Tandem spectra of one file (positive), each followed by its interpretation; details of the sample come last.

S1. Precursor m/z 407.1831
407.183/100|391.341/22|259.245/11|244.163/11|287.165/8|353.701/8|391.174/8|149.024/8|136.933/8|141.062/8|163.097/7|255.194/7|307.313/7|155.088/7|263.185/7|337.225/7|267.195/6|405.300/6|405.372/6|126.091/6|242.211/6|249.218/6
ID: Unassigned. It comes off at 6.9 min.

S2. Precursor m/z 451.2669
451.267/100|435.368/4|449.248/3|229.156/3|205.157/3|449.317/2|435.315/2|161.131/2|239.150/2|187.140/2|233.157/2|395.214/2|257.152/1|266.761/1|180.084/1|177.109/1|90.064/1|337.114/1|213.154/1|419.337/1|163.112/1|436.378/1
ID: Composition C23H40NaO7+; not identified further. This ion alone may not settle the call. It comes off at 7.0 min.

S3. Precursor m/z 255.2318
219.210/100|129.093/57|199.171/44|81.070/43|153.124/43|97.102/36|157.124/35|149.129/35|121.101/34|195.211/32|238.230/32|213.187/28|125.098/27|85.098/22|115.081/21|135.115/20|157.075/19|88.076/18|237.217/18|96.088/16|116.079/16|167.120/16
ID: Composition C16H31O2+; not identified further. Some main peaks are unassigned, so the spectrum may be mixed. It comes off at 7.0 min.

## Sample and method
Species: Homo sapiens
Instrument: maXis
Sample: material: feces
Project: Danone fermentation study
